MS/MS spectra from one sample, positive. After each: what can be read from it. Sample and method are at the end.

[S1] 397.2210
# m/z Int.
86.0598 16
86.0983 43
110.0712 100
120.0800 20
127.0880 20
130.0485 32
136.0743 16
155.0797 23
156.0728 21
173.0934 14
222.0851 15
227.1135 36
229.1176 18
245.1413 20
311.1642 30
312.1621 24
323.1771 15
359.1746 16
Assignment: Best ion formula, uncertain: C17H29N6O5+. This scan alone may not settle the call. Observed at 1.5 min.
Peak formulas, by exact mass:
m/z 229.1176 C10H17N2O4+
m/z 227.1135 C9H15N4O3+
m/z 222.0851 C8H10N6O2+•
m/z 155.0797 C5H9N5O+•
m/z 136.0743 C6H8N4+•
m/z 120.0800 C8H10N+
m/z 110.0712 C5H8N3+
m/z 86.0598 C4H8NO+

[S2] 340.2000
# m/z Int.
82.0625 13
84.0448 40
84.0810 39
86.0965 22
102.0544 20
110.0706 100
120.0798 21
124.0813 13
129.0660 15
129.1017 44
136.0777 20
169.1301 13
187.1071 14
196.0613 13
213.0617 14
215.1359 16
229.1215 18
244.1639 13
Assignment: Small ions: 129.0660 C5H9N2O2+, 110.0706 C5H8N3+, 102.0544 C4H8NO2+, 86.0965 C5H12N+, 84.0810 C5H10N+, 84.0448 C4H6NO+. Often a marker: 110.0706 (histidine immonium), 86.0965 (leucine or isoleucine immonium), 84.0810 (lysine or pipecolate immonium); isomers are possible. No formula scored well. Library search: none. Observed at 1.5 min.

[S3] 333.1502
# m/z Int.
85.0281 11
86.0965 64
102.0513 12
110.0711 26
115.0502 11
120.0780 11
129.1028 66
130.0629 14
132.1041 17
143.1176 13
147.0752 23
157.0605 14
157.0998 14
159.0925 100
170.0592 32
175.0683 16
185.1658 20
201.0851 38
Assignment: Small ions: 115.0502 C4H7N2O2+, 110.0711 C5H8N3+, 86.0965 C5H12N+, 85.0281 C4H5O2+. Often a marker: 110.0711 (histidine immonium), 86.0965 (leucine or isoleucine immonium); isomers are possible. No formula scored well. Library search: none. Observed at 1.5 min.

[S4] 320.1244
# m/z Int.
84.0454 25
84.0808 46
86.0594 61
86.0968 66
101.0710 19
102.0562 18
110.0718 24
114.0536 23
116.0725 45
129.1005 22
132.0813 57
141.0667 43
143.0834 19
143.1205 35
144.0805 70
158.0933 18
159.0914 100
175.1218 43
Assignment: Tentatively Tryptophyl-Aspartate, NC(Cc1c[nH]c2ccccc12)C(=O)NC(CC(=O)O)C(=O)O or a related isomer (C15H17N3O5, [M+H]+). Observed at 1.5 min.
Chance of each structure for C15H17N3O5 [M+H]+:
Tryptophyl-Aspartate, NC(Cc1c[nH]c2ccccc12)C(=O)NC(CC(=O)O)C(=O)O (0.62)
NC(CC(=O)O)C(=O)OC(=O)C(N)Cc1c[nH]c2ccccc12 (0.04)
none of these (0.34)
Peak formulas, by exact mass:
m/z 159.0914 C10H11N2+
m/z 158.0933 C6H12N3O2+
m/z 144.0805 C10H10N+
m/z 141.0667 C6H9N2O2+
m/z 132.0813 C9H10N+
m/z 110.0718 C5H8N3+
m/z 101.0710 C4H9N2O+
m/z 86.0968 C5H12N+
m/z 86.0594 C4H8NO+
m/z 84.0808 C5H10N+
m/z 84.0454 C4H6NO+

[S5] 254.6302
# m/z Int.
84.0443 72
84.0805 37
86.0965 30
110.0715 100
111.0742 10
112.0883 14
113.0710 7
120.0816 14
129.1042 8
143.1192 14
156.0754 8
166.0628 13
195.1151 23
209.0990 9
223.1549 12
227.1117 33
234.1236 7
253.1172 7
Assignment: No formula scored well. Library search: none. Observed at 1.4 min.

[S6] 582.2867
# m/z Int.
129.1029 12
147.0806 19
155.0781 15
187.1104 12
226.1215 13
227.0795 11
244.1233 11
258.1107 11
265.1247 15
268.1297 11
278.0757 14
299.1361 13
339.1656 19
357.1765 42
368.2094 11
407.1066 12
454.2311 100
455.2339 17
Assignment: Best ion formula, uncertain: C25H40N7O9+. This scan alone may not settle the call. Observed at 1.5 min.
Chance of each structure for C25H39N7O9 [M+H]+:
CC(N)C(=O)NCC(=O)N1CCCC1C(=O)N1CC(O)CC1C(=O)NCC(=O)N1CCCC1C(=O)NC(C)C(=O)O (in silico) (0.10)
none of these (0.90)
Peak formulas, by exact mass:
m/z 454.2311 C20H32N5O7+
m/z 357.1765 C15H25N4O6+
m/z 299.1361 C12H19N4O5+
m/z 265.1247 C7H17N6O5+
m/z 258.1107 C11H12N7O+
m/z 187.1104 C11H13N3+•
m/z 147.0806 C10H11O+

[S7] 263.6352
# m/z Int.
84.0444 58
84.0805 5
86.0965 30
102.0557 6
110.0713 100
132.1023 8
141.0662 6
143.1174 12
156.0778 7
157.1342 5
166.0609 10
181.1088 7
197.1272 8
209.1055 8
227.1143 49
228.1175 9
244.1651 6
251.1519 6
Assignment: No formula scored well. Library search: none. Observed at 1.4 min.

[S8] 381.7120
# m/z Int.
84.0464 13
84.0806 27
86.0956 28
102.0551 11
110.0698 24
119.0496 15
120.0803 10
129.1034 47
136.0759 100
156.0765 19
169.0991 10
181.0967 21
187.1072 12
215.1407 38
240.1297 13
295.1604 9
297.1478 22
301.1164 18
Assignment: Small ions: 156.0765 C6H10N3O2+, 120.0803 C8H10N+, 102.0551 C4H8NO2+, 86.0956 C5H12N+, 84.0806 C5H10N+. Often a marker: 86.0956 (leucine or isoleucine immonium), 84.0806 (lysine or pipecolate immonium); isomers are possible. No formula scored well. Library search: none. Observed at 1.4 min.

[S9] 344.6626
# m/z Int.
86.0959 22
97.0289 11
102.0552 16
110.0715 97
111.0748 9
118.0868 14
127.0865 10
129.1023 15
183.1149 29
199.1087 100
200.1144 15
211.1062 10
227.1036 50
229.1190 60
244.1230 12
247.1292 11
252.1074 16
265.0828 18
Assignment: Small ions: 118.0868 C5H12NO2+, 102.0552 C4H8NO2+, 97.0289 C5H5O2+, 86.0959 C5H12N+. Often a marker: 86.0959 (leucine or isoleucine immonium); isomers are possible. No formula scored well. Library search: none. Observed at 1.6 min.

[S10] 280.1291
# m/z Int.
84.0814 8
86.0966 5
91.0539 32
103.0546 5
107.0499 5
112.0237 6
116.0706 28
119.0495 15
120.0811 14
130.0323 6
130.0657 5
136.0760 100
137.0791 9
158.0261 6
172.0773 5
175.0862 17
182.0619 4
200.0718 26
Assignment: Tentatively asparaginyl-phenylalanine, NC(=O)CC(N)C(=O)NC(Cc1ccccc1)C(=O)O or a related isomer (C13H17N3O4, [M+H]+). Observed at 1.6 min.
Peak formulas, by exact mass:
m/z 200.0718 C12H10NO2+
m/z 175.0862 C10H11N2O+
m/z 136.0760 C8H10NO+
m/z 130.0657 C9H8N+
m/z 120.0811 C8H10N+
m/z 119.0495 C8H7O+
m/z 116.0706 C5H10NO2+
m/z 107.0499 C7H7O+
m/z 103.0546 C8H7+
m/z 91.0539 C7H7+
m/z 86.0966 C5H12N+
m/z 84.0814 C5H10N+

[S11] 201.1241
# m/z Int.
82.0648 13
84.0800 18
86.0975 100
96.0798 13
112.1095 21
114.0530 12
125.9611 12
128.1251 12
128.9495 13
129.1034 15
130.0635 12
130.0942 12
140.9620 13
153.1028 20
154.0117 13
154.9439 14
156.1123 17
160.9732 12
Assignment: The ion is C9H17N2O3+. This scan alone may not settle the call. Observed at 1.4 min.

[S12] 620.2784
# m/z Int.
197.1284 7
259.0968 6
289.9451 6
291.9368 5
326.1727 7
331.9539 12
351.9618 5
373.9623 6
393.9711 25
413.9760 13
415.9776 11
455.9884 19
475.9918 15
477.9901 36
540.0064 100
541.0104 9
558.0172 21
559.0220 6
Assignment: Best ion formula, uncertain: C25H42N5O13+. This scan alone may not settle the call. Much of the strong signal is not assigned to this ion. Observed at 1.4 min.

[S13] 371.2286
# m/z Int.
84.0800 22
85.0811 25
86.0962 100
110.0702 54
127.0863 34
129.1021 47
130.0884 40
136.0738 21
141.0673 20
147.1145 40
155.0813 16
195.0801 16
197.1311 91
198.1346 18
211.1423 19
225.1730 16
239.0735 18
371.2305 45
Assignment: The ion is C17H31N4O5+. This scan alone may not settle the call. Observed at 1.5 min.

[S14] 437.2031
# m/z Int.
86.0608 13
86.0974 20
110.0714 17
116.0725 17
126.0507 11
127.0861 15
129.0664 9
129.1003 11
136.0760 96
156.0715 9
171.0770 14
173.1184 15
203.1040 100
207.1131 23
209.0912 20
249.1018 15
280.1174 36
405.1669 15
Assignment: Best ion formula, uncertain: C20H29N4O7+. This scan alone may not settle the call. Observed at 1.4 min.
Peak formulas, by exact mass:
m/z 280.1174 C14H18NO5+
m/z 209.0912 C10H13N2O3+
m/z 207.1131 C11H15N2O2+
m/z 203.1040 C8H15N2O4+
m/z 173.1184 C9H17O3+
m/z 171.0770 C7H11N2O3+
m/z 136.0760 C8H10NO+
m/z 129.0664 C5H9N2O2+
m/z 127.0861 C6H11N2O+
m/z 110.0714 C5H8N3+
m/z 86.0974 C5H12N+
m/z 86.0608 C4H8NO+

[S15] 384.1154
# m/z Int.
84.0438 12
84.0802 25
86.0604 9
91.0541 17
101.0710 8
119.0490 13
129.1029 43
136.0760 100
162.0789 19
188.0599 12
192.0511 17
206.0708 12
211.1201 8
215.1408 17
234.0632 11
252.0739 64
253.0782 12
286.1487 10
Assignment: [M+H]+ of C14H17N5O8, probably S-N6-succinyladenosine, O=C(O)CC(Nc1ncnc2c1ncn2C1OC(CO)C(O)C1O)C(=O)O. Observed at 1.6 min.
Chance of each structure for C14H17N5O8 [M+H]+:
S-N6-succinyladenosine, O=C(O)CC(Nc1ncnc2c1ncn2C1OC(CO)C(O)C1O)C(=O)O (0.78)
none of these (0.22)
Peak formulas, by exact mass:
m/z 252.0739 C9H10N5O4+ (*n1cnc2c(NC(CC(=O)O)C(=O)O)ncnc21)
m/z 234.0632 C9H8N5O3+
m/z 211.1201 C9H15N4O2+
m/z 206.0708 C13H8N3+
m/z 162.0789 C9H10N2O+•
m/z 136.0760 C8H10NO+
m/z 119.0490 C8H7O+
m/z 101.0710 C4H9N2O+
m/z 91.0541 C7H7+
m/z 86.0604 C4H8NO+
m/z 84.0802 C5H10N+
m/z 84.0438 C4H6NO+

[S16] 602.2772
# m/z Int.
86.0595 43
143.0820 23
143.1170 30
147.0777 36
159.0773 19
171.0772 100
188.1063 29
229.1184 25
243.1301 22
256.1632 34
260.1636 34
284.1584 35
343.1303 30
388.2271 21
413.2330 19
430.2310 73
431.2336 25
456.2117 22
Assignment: Ion C24H40N7O11+, likely [M+H]+ of C24H39N7O11; structure open. This scan alone may not settle the call. Observed at 1.4 min.
Peak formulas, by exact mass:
m/z 256.1632 C7H22N5O5+
m/z 243.1301 C6H19N4O6+
m/z 229.1184 C10H17N2O4+
m/z 188.1063 C12H14NO+
m/z 171.0772 C7H11N2O3+
m/z 159.0773 C6H11N2O3+
m/z 143.0820 C6H11N2O2+
m/z 86.0595 C4H8NO+

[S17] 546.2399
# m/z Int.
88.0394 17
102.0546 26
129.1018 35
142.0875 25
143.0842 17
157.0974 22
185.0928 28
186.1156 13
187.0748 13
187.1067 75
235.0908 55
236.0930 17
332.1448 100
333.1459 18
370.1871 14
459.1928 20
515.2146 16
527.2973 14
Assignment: Best ion formula, uncertain: C22H36N5O11+. This scan alone may not settle the call. Observed at 1.5 min.
Peak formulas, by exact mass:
m/z 332.1448 C13H22N3O7+
m/z 187.0748 C12H11O2+
m/z 186.1156 C12H14N2+•
m/z 185.0928 C8H13N2O3+
m/z 157.0974 C7H13N2O2+
m/z 102.0546 C4H8NO2+
m/z 88.0394 C3H6NO2+

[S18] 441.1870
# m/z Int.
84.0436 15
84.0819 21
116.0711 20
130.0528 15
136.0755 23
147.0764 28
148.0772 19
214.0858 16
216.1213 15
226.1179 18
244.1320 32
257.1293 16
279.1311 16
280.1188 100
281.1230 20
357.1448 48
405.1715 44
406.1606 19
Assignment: Ion C20H29N2O9+, likely [M+H]+ of C20H28N2O9; structure open. This scan alone may not settle the call. Observed at 1.4 min.
Chance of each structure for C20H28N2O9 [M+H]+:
O=C(CNC(Cc1ccc(O)cc1)C(=O)N1CCCC1C(=O)O)C(O)C(O)C(O)CO (in silico) (0.06)
O=C(O)C1CCCN1C(=O)C(Cc1ccc(O)cc1)NCC1(O)OC(CO)C(O)C1O (in silico) (0.05)
none of these (0.89)
Peak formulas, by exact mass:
m/z 357.1448 C19H21N2O5+
m/z 280.1188 C14H18NO5+
m/z 257.1293 C15H17N2O2+
m/z 214.0858 C13H12NO2+
m/z 147.0764 C5H11N2O3+
m/z 136.0755 C8H10NO+
m/z 130.0528 C8H6N2+•
m/z 116.0711 C5H10NO2+
m/z 84.0436 C4H6NO+

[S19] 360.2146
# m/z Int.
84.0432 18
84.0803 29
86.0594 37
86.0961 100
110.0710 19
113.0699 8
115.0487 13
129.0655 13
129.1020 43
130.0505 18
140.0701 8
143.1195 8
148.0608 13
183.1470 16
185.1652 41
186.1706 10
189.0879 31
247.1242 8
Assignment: Ion C16H30N3O6+, likely [M+H]+ of C16H29N3O6; structure open. This scan alone may not settle the call. Observed at 1.4 min.
Chance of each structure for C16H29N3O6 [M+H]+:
Leu-Val-Glu, CC(C)CC(N)C(=O)NC(C(=O)NC(CCC(=O)O)C(=O)O)C(C)C (0.20)
Ile-Val-Glu, CCC(C)C(N)C(=O)NC(C(=O)NC(CCC(=O)O)C(=O)O)C(C)C (0.10)
Val-Ile-Glu, CCC(C)C(NC(=O)C(N)C(C)C)C(=O)NC(CCC(=O)O)C(=O)O (0.06)
CCCC(NC(=O)C(N)CC(C)C)C(=O)NC(CCC(=O)O)C(=O)O (in silico) (0.03)
none of these (0.61)
Peak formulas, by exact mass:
m/z 189.0879 C7H13N2O4+
m/z 185.1652 C10H21N2O+
m/z 148.0608 C5H10NO4+
m/z 140.0701 C7H10NO2+
m/z 130.0505 C5H8NO3+
m/z 129.0655 C5H9N2O2+
m/z 110.0710 C5H8N3+
m/z 86.0961 C5H12N+
m/z 86.0594 C4H8NO+
m/z 84.0803 C5H10N+

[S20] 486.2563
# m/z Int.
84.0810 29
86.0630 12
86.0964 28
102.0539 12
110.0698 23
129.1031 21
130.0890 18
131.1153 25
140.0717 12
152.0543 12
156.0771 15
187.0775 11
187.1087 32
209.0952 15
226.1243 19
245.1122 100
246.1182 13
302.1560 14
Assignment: Best ion formula, uncertain: C21H36N5O8+. This scan alone may not settle the call. Observed at 1.5 min.
Peak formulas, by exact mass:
m/z 302.1560 C9H24N3O8+
m/z 187.1087 C8H15N2O3+
m/z 156.0771 C6H10N3O2+
m/z 140.0717 C7H10NO2+
m/z 86.0964 C5H12N+
m/z 84.0810 C5H10N+

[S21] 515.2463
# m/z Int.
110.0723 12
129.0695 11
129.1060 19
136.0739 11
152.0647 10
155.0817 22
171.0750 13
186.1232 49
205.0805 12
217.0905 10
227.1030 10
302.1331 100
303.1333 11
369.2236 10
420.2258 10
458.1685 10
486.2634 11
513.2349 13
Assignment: Ion C21H35N6O9+, likely [M+H]+ of C21H34N6O9; structure open. This scan alone may not settle the call. Observed at 1.6 min.
Chance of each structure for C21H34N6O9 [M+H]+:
CC(C)C(NC(=O)C(N)CC(N)=O)C(=O)N1CCCC1C(=O)NCC(=O)NC(CCC(=O)O)C(=O)O (in silico) (0.11)
none of these (0.89)
Peak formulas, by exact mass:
m/z 420.2258 C20H30N5O5+
m/z 303.1333 C16H19N2O4+
m/z 186.1232 C8H16N3O2+
m/z 171.0750 C5H9N5O2+•
m/z 155.0817 C7H11N2O2+
m/z 129.0695 C10H9+
m/z 110.0723 C5H8N3+

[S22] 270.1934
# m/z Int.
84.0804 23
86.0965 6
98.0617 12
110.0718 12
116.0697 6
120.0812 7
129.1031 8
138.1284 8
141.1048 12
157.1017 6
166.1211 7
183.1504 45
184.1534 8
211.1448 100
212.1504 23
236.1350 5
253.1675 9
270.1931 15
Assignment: Tentatively cyclo(L-Leu-Arg), CC(C)CC1NC(=O)C(CCCNC(=N)N)NC1=O or a related isomer (C12H23N5O2, [M+H]+). Class: Carboxylic acids and derivatives. Observed at 1.6 min.
Chance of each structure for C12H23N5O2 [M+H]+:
cyclo(L-Leu-Arg), CC(C)CC1NC(=O)C(CCCNC(=N)N)NC1=O (0.58)
CCC(C)C1NC(=O)C(CCCNC(=N)N)NC1=O (in silico) (0.05)
none of these (0.37)
Peak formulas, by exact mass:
m/z 270.1931 C12H24N5O2+ precursor
m/z 253.1675 C12H21N4O2+
m/z 211.1448 C11H19N2O2+
m/z 183.1504 C10H19N2O+
m/z 138.1284 C9H16N+
m/z 120.0812 C8H10N+
m/z 110.0718 C5H8N3+
m/z 86.0965 C5H12N+
m/z 84.0804 C5H10N+

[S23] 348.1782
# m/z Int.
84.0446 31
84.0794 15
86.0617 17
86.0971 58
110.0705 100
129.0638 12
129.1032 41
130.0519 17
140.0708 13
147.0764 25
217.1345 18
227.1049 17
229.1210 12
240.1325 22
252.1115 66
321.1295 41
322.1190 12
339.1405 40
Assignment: Small ions: 147.0764 C5H11N2O3+, 110.0705 C5H8N3+, 86.0971 C5H12N+, 84.0446 C4H6NO+. Often a marker: 110.0705 (histidine immonium), 84.0446 (glutamate or glutamine fragment); isomers are possible. No formula scored well. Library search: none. Observed at 1.6 min.

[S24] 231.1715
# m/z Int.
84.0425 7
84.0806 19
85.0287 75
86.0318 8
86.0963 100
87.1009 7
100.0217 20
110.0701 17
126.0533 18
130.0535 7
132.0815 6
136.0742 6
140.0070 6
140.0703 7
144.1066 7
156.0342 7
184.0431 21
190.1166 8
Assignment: Tentatively ValylIsoleucine, CCC(C)C(NC(=O)C(N)C(C)C)C(=O)O or a related isomer (C11H22N2O3, [M+H]+). Class: Carboxylic acids and derivatives. This scan alone may not settle the call. Observed at 1.5 min.
Peak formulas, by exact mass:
m/z 132.0815 C9H10N+
m/z 86.0963 C5H12N+
m/z 85.0287 C4H5O2+
m/z 84.0806 C5H10N+

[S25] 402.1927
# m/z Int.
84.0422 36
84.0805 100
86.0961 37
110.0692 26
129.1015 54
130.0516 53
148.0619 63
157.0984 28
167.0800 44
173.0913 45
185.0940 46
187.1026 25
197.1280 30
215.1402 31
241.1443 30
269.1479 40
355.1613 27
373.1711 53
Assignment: Small ions: 86.0961 C5H12N+, 84.0805 C5H10N+. Often a marker: 86.0961 (leucine or isoleucine immonium), 84.0805 (lysine or pipecolate immonium); isomers are possible. No formula scored well. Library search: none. Observed at 1.6 min.

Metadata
MS platform: maXis
Study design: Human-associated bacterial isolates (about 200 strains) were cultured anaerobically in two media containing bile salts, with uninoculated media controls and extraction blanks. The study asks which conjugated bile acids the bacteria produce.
Run details: extract: methanol; medium: reinforced clostridial medium with bile salts; time: 72 h anaerobic incubation; strain: Propionibacterium acnes HL038PA1; method: polar C18 reverse phase, positive ESI, maXis Q-ToF; run type: medium control
Data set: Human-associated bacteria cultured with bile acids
